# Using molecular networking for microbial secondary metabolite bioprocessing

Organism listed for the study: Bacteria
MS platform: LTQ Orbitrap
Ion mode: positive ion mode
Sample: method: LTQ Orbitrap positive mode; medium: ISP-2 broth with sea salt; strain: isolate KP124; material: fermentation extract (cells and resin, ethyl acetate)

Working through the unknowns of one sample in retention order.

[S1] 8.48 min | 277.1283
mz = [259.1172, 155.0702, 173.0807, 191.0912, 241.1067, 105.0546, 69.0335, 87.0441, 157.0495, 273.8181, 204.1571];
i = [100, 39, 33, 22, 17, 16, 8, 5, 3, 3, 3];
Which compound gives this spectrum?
Fragments with one fitting formula: 173.0807 C8H13O4+, 155.0702 C8H11O3+, 105.0546 C4H9O3+, 87.0441 C4H7O2+, 69.0335 C4H5O+. Formula: undetermined. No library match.

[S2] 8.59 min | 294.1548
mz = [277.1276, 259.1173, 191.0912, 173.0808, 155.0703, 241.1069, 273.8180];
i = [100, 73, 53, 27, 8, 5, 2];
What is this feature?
Fragments with one fitting formula: 173.0808 C8H13O4+. Formula: undetermined. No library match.

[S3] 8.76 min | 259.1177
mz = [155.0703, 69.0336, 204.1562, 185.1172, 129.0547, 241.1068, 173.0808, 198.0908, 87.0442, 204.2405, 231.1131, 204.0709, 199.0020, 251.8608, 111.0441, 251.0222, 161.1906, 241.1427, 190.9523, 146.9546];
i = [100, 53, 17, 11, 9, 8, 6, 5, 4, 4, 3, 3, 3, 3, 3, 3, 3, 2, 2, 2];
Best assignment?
Fragments with one fitting formula: 173.0808 C8H13O4+, 155.0703 C8H11O3+, 129.0547 C6H9O3+, 69.0336 C4H5O+. Formula: undetermined. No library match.

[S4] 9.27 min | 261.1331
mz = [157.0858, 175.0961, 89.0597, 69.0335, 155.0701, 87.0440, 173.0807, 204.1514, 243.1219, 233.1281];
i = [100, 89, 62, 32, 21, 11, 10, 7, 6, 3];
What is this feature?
Fragments with one fitting formula: 173.0807 C8H13O4+, 157.0858 C8H13O3+, 155.0701 C8H11O3+, 89.0597 C4H9O2+, 87.0440 C4H7O2+, 69.0335 C4H5O+. Commonly read as 89.0597 (polyethylene glycol unit), though other structures fit. Formula: undetermined. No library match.

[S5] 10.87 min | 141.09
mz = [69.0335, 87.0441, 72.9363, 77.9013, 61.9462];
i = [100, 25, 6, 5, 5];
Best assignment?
Fragments with one fitting formula: 87.0441 C4H7O2+, 69.0335 C4H5O+. Formula: undetermined. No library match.

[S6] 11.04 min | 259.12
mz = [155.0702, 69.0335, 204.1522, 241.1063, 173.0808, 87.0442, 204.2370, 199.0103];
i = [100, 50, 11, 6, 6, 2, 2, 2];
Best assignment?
Fragments with one fitting formula: 69.0335 C4H5O+. Formula: undetermined. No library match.

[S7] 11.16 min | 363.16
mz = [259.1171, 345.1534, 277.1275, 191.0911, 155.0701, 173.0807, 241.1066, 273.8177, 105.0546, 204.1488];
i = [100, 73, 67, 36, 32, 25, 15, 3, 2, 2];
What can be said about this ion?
Fragments with one fitting formula: 173.0807 C8H13O4+, 155.0701 C8H11O3+. Formula: undetermined. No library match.

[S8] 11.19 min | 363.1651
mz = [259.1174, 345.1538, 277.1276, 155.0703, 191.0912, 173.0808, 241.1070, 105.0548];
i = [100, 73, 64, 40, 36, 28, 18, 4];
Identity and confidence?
Fragments with one fitting formula: 173.0808 C8H13O4+, 155.0703 C8H11O3+. Formula: undetermined. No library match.
